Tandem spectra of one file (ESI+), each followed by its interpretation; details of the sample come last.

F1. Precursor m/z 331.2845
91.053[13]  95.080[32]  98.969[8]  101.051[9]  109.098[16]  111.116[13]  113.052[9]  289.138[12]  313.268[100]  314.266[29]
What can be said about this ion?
Tentative composition C19H39O4+. Much of the strong signal is not assigned to this ion. It comes off at 1437 s.

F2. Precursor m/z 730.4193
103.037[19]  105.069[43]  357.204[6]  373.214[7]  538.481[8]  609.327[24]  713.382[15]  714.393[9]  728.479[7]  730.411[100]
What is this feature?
Losses from the precursor: NH3 to 713.382. Low-mass fragments fit 105.069 C8H9+, 103.037 C4H7O3+. It comes off at 1448 s.

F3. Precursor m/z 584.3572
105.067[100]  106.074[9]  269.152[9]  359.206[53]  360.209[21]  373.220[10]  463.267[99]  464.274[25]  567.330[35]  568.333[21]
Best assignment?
Tentative formulas, best first: C32H51NNaO7+ 0.20. It comes off at 1452 s.

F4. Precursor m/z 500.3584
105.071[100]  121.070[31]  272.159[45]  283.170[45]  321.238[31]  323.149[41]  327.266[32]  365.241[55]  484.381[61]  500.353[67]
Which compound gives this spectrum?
Not annotated. It comes off at 1458 s.

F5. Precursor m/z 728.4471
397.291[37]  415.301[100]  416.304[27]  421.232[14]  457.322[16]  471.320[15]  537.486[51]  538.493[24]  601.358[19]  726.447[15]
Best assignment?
Tentative formulas, best first: C38H67NO10P+ 0.09. It comes off at 1459 s.

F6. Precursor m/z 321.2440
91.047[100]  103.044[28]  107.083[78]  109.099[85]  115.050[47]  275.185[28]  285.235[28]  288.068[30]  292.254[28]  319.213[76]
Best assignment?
Unassigned. It comes off at 1462 s.

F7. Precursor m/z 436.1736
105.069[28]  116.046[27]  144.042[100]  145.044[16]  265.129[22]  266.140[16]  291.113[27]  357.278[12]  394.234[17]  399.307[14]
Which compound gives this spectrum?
Low-mass fragments fit 105.069 C8H9+. It comes off at 1464 s.

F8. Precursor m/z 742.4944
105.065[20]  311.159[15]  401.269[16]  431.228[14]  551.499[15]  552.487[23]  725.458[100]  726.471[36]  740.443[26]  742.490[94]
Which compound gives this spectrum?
Losses from the precursor: NH3 to 725.458. It comes off at 1468 s.

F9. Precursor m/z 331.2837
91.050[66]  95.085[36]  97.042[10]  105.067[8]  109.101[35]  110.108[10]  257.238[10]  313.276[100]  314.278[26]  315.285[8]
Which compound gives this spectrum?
Low-mass fragments fit 109.101 C8H13+, 95.085 C7H11+. It comes off at 1473 s.

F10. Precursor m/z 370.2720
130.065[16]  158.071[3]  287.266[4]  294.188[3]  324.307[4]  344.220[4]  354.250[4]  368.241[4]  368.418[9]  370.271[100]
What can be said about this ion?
Low-mass fragments fit 130.065 C9H8N+. It comes off at 1480 s.

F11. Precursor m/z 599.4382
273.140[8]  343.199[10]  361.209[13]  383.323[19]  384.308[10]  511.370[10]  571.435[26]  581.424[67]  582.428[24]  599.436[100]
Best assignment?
Losses from the precursor: H2O to 581.424, CO to 571.435. It comes off at 1486 s.

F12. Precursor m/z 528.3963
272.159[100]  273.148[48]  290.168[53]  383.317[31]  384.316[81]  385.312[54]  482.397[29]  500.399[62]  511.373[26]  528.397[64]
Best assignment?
Losses from the precursor: CO to 500.399. It comes off at 1489 s.

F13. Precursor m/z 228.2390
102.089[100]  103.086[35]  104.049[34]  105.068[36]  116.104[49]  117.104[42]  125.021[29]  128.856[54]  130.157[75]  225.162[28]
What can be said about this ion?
Unknown. It comes off at 1491 s.

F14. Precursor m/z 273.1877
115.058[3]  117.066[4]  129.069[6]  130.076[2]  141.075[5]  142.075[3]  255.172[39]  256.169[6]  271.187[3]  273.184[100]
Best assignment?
Tentative composition C18H25O2+. It comes off at 1498 s.
Assigned peaks: 273.184 C18H25O2+ (precursor); 255.172 C18H23O+; 129.069 C10H9+
Possible structures for C18H24O2 [M+H]+ (probability): 0.27 Galaxolidone, CC1COC(=O)c2cc3c(cc21)C(C)(C)C(C)C3(C)C; 0.73 other

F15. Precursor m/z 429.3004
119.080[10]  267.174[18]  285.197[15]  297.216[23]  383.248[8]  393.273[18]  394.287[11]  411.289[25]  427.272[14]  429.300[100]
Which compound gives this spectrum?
Losses from the precursor: 2 H2O to 393.273. It comes off at 1549 s.

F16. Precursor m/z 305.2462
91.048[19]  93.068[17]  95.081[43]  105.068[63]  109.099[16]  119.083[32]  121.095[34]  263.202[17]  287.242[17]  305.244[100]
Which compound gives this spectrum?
Unknown. It comes off at 1584 s.

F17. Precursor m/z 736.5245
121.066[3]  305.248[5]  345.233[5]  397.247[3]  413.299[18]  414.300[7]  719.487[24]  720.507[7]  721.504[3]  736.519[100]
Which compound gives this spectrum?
Losses from the precursor: NH3 to 719.487. It comes off at 1585 s.

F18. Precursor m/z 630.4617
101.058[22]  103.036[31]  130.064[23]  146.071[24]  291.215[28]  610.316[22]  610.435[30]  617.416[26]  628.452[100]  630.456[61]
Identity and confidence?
Low-mass fragments fit 130.064 C9H8N+. It comes off at 1609 s.

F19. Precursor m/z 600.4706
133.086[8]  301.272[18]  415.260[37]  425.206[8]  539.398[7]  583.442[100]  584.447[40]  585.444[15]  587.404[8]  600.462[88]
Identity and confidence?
Tentatively Polidocanol, CCCCCCCCCCCCOCCOCCOCCOCCOCCOCCOCCOCCOCCO or a related isomer (C30H62O10, [M+NH4]+). A better scan would help confirm this. It comes off at 1621 s.
Assigned peaks: 600.462 C30H66NO10+ (precursor); 583.442 C30H63O10+; 301.272 C18H37O3+; 133.086 C6H13O3+
Possible structures for C30H62O10 [M+NH4]+ (probability): 0.52 Polidocanol, CCCCCCCCCCCCOCCOCCOCCOCCOCCOCCOCCOCCOCCO; 0.48 other

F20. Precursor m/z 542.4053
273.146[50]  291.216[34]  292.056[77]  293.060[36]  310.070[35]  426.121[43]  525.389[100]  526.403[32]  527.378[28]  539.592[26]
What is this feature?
No confident match or formula. It comes off at 1657 s.

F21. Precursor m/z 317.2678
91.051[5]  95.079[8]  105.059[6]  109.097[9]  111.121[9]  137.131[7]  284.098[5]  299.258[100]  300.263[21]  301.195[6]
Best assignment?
Tentative formulas, best first: C18H37O4+ 0.77. The first would be C18H36O4 as [M+H]+. If C18H37O4+: peaks explained: 299.258 C18H35O3+, 137.131 C10H17+. It comes off at 1660 s.

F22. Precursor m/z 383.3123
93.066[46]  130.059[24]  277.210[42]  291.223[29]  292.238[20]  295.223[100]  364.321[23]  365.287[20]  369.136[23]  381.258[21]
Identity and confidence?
Unassigned. It comes off at 1666 s.

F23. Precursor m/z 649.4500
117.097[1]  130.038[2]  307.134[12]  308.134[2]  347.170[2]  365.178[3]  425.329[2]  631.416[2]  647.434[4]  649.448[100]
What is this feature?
No confident match or formula. It comes off at 1677 s.

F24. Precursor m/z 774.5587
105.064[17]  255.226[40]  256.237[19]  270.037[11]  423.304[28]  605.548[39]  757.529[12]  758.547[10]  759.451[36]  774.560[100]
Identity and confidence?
Losses from the precursor: NH3 to 757.529. Low-mass fragments fit 105.064 C3H9N2O2+. It comes off at 1680 s.

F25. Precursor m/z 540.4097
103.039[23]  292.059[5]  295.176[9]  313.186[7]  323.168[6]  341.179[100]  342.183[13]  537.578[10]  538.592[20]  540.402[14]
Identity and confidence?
Low-mass fragments fit 103.039 C4H7O3+. Tentative formulas, best first: C31H58NO4S+ 0.08. It comes off at 1682 s.

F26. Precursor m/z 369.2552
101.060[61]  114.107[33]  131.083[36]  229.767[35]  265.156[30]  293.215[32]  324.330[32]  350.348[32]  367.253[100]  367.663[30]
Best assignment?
Low-mass fragments fit 101.060 C5H9O2+. It comes off at 1690 s.

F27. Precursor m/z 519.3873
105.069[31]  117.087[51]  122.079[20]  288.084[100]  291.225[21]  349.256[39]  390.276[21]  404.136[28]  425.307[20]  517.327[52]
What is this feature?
Low-mass fragments fit 105.069 C8H9+. It comes off at 1702 s.

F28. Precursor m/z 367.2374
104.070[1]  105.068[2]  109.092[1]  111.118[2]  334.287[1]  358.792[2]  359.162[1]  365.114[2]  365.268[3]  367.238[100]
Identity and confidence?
Low-mass fragments fit 104.070 C4H10NO2+. It comes off at 1717 s.

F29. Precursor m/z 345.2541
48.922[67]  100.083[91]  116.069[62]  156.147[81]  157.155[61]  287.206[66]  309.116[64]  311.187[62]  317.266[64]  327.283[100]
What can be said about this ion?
Low-mass fragments fit 116.069 C5H10NO2+. It comes off at 1721 s.

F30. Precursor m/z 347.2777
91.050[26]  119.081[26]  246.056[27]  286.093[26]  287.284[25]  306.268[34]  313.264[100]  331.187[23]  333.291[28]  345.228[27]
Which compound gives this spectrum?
Unassigned. It comes off at 1724 s.

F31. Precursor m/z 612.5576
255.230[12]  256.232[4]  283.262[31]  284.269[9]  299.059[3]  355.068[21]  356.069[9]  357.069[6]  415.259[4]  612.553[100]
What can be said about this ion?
Tentative composition C37H74NO5+. It comes off at 1740 s.
Assigned peaks: 612.553 C37H74NO5+ (precursor); 283.262 C18H35O2+; 255.230 C16H31O2+

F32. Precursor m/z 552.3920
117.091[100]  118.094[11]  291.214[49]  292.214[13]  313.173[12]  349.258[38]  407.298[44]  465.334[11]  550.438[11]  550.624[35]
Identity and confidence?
Tentative composition C31H54NO7+. It comes off at 1742 s.
Assigned peaks: 407.298 C21H43O7+; 349.258 C18H37O6+; 291.214 C15H31O5+; 117.091 C6H13O2+

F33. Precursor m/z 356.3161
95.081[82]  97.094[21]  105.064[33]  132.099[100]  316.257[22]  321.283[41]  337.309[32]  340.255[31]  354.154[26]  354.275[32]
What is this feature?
Low-mass fragments fit 105.064 C3H9N2O2+. It comes off at 1744 s.

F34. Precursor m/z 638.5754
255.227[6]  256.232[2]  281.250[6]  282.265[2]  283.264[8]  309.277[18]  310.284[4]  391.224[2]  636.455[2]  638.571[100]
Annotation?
Tentative composition C39H76NO5+. It comes off at 1750 s.

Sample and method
Organism or sample type: Bacteria (unidentified marine isolate)
Mass spectrometer: micrOTOF-Q II
Preparation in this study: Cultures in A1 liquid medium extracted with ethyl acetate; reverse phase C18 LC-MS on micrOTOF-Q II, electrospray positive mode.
Sample metadata: method: C18 reverse phase, ESI positive, micrOTOF-Q II; material: bacterial culture extract; medium: A1 liquid medium; insecticidal activity class: C; extract: ethyl acetate
Title: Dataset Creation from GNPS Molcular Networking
